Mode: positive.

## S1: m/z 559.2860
# +++ [above 40% of base peak]
139.015 [C3H8O4P+]
# ++ [10-40%]
359.258 [C23H35O3+] / 91.054 [C7H7+] / 93.070 [C7H9+] / 79.054 [C6H7+] / 131.086 [C10H11+] / 195.042 [C6H12O5P+] / 81.070 [C6H9+] / 119.086 [C9H11+] / 95.086 [C7H11+] / 213.052 [C6H14O6P+] / 559.288 [C28H48O7PS+ (precursor)] / 105.070 [C8H9+] / 117.070 [C9H9+]
Ion formula probably C28H48O7PS+. Estimated probability 0.85. It comes off at 9.8 min.

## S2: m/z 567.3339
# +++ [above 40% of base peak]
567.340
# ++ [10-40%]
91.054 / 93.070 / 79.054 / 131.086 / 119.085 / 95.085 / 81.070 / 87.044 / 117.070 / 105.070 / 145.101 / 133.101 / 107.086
Tentative formulas, best first: C31H51O7S+, score 0.40. Fragments with one fitting formula: 145.101 C11H13+, 133.101 C10H13+, 131.086 C10H11+, 119.085 C9H11+, 117.070 C9H9+, 107.086 C8H11+, 105.070 C8H9+, 95.085 C7H11+, 93.070 C7H9+, 91.054 C7H7+, 87.044 C4H7O2+, 81.070 C6H9+, 79.054 C6H7+. Often a marker: 91.054 (benzyl or tropylium); isomers are possible. It comes off at 10.2 min.

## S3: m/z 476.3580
# +++ [above 40% of base peak]
476.359 [C25H50NO7+ (precursor)]
# ++ [10-40%]
104.107 [C5H14NO+]
# + [below 10%]
192.123 [C8H18NO4+] / 95.086 [C7H11+] / 285.241 / 109.101 [C8H13+] / 81.070 [C6H9+] / 313.239 / 93.070 [C7H9+] / 123.117 [C9H15+] / 236.055 / 248.149 [C11H22NO5+] / 107.086 [C8H11+] / 85.101 [C6H13+]
Ion formula probably C25H50NO7+. Estimated probability 0.61. It comes off at 10.3 min.
Possible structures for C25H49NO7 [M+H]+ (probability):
- CCCCCCCCCCCCCC(=O)OCC(O)COCC(OCC[N+](C)(C)C)C(=O)[O-] (in silico) (0.15)
- not listed (0.85)

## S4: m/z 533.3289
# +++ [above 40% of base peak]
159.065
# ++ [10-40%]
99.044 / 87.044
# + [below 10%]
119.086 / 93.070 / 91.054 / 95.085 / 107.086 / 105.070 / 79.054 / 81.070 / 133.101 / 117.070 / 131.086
Fragments with one fitting formula: 159.065 C7H11O4+, 133.101 C10H13+, 131.086 C10H11+, 119.086 C9H11+, 117.070 C9H9+, 107.086 C8H11+, 105.070 C8H9+, 99.044 C5H7O2+, 95.085 C7H11+, 93.070 C7H9+, 91.054 C7H7+, 87.044 C4H7O2+, 81.070 C6H9+, 79.054 C6H7+. It comes off at 10.5 min.

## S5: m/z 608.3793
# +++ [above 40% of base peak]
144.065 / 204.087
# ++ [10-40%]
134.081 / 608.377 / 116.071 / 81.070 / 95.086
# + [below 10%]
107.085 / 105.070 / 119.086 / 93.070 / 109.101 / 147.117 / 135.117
Tentative formulas, best first: C33H54NO9+, score 0.80. Under C33H54NO9+: assigned ions: 204.087 C8H14NO5+, 147.117 C11H15+, 135.117 C10H15+, 119.086 C9H11+, 109.101 C8H13+, 107.085 C8H11+, 105.070 C8H9+, 95.086 C7H11+, 93.070 C7H9+, 81.070 C6H9+. It comes off at 10.6 min.

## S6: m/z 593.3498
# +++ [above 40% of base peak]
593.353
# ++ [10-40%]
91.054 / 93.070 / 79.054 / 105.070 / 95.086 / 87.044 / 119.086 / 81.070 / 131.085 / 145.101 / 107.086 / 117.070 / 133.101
Fragments with one fitting formula: 145.101 C11H13+, 133.101 C10H13+, 131.085 C10H11+, 119.086 C9H11+, 117.070 C9H9+, 107.086 C8H11+, 105.070 C8H9+, 95.086 C7H11+, 93.070 C7H9+, 91.054 C7H7+, 87.044 C4H7O2+, 81.070 C6H9+, 79.054 C6H7+. Often a marker: 91.054 (benzyl or tropylium); isomers are possible. It comes off at 10.6 min.

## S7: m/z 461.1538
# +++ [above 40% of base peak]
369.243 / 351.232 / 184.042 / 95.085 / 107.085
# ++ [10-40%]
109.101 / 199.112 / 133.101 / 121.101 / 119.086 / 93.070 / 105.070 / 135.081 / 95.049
Fragments with one fitting formula: 135.081 C9H11O+, 133.101 C10H13+, 119.086 C9H11+, 109.101 C8H13+, 107.085 C8H11+, 105.070 C8H9+, 95.085 C7H11+, 95.049 C6H7O+, 93.070 C7H9+. It comes off at 10.7 min.

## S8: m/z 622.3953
# +++ [above 40% of base peak]
158.081 [C7H12NO3+] / 218.102 [C9H16NO5+]
# ++ [10-40%]
622.398 [C34H56NO9+ (precursor)] / 148.097 [C6H14NO3+] / 144.066 [C6H10NO3+] / 130.086 [C6H12NO2+]
# + [below 10%]
116.070 [C5H10NO2+] / 98.060 [C5H8NO+]
Ion formula probably C34H56NO9+. Another ion of the same compound would help confirm this. Estimated probability 0.83. It comes off at 10.8 min.

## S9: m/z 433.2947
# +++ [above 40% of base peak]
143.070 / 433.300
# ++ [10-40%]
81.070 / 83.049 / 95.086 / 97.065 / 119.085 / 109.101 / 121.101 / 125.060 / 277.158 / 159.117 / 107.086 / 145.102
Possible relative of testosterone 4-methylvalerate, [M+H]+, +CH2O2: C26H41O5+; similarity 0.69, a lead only. Tentative formulas, best first: C26H41O5+, score 0.76. Under C26H41O5+: assigned ions: 159.117 C12H15+, 145.102 C11H13+, 143.070 C7H11O3+, 125.060 C7H9O2+, 119.085 C9H11+, 109.101 C8H13+, 107.086 C8H11+, 97.065 C6H9O+, 95.086 C7H11+, 83.049 C5H7O+, 81.070 C6H9+. It comes off at 10.8 min.

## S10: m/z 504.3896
# +++ [above 40% of base peak]
504.390 [C27H54NO7+ (precursor)]
# ++ [10-40%]
104.107 [C5H14NO+] / 192.123 [C8H18NO4+]
# + [below 10%]
95.086 [C7H11+] / 313.274 [C19H37O3+] / 81.070 [C6H9+] / 109.101 [C8H13+] / 85.101 [C6H13+] / 341.269 [C20H37O4+] / 83.086 [C6H11+] / 132.102 [C6H14NO2+] / 121.101 / 107.085 [C8H11+] / 119.086 [C9H11+]
Ion formula probably C27H54NO7+. Another ion of the same compound would help confirm this. Estimated probability 0.84. It comes off at 10.9 min.

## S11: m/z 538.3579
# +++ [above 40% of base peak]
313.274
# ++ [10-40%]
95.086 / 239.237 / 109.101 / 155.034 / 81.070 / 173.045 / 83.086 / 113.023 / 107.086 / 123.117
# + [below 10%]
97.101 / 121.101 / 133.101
Tentative formulas, best first: C26H52NO10+, score 0.74. The first would be C26H48O10 as [M+NH4]+. Under C26H52NO10+: fragment formulas: 313.274 C19H37O3+, 239.237 C16H31O+, 173.045 C7H9O5+, 155.034 C7H7O4+, 133.101 C10H13+, 123.117 C9H15+, 113.023 C5H5O3+, 109.101 C8H13+, 107.086 C8H11+, 97.101 C7H13+, 95.086 C7H11+, 83.086 C6H11+, 81.070 C6H9+. It comes off at 10.9 min.

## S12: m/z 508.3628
# +++ [above 40% of base peak]
473.327 [C29H45O5+ loss of H2O + NH3] / 171.138 [C10H19O2+] / 135.117 [C10H15+] / 157.087 [C8H13O3+]
# ++ [10-40%]
109.101 [C8H13+] / 95.086 [C7H11+] / 81.070 [C6H9+] / 83.086 [C6H11+] / 107.086 [C8H11+] / 133.102 [C10H13+] / 93.070 [C7H9+] / 119.086 [C9H11+] / 321.207 / 147.117 [C11H15+]
Ion formula probably C29H50NO6+. Estimated probability 0.80. It comes off at 11.1 min.

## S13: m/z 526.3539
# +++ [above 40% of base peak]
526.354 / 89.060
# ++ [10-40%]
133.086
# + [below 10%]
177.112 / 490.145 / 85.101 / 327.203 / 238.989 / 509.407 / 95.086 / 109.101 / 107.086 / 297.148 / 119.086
Fragments with one fitting formula: 133.086 C6H13O3+, 119.086 C9H11+, 109.101 C8H13+, 107.086 C8H11+, 95.086 C7H11+, 89.060 C4H9O2+, 85.101 C6H13+. Often a marker: 133.086 (polyethylene glycol unit), 89.060 (polyethylene glycol unit); isomers are possible. It comes off at 11.1 min.

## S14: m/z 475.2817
# +++ [above 40% of base peak]
109.101 [C8H13+] / 169.086 [C9H13O3+]
# ++ [10-40%]
95.086 [C7H11+] / 81.070 [C6H9+] / 83.086 [C6H11+] / 107.086 [C8H11+] / 159.117 [C12H15+] / 119.086 [C9H11+] / 93.070 [C7H9+] / 121.102 / 95.049 [C6H7O+] / 105.070 [C8H9+] / 133.102 [C10H13+] / 135.117 [C10H15+]
Ion formula probably C29H40NaO4+. Another ion of the same compound would help confirm this. Estimated probability 0.90. It comes off at 11.2 min.

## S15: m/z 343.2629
# +++ [above 40% of base peak]
343.264 [C23H35O2+ (precursor)]
# ++ [10-40%]
119.086 [C9H11+] / 311.237 [C22H31O+ loss of CH4O] / 121.101 / 131.086 [C10H11+] / 161.132 [C12H17+] / 145.101 [C11H13+] / 109.101 [C8H13+] / 293.226 [C22H29+ loss of CH6O2] / 159.117 [C12H15+] / 133.101 [C10H13+] / 93.070 [C7H9+] / 147.116 [C11H15+] / 81.070 [C6H9+]
A weak lead: FA 22:6 methyl ester, C23H34O2, [M+H]+. Estimated probability 0.54. It comes off at 11.4 min.

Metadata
Source given for the study: environmental samples
MS platform: Q Exactive
Preparation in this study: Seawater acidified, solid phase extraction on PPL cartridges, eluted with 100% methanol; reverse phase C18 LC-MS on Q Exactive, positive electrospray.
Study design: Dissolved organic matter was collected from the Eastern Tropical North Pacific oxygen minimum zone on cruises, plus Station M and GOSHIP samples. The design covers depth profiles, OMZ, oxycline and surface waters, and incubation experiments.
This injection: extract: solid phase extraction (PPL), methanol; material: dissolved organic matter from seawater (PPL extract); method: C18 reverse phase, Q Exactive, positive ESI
Project: Lab ETNP 2017 and 2018
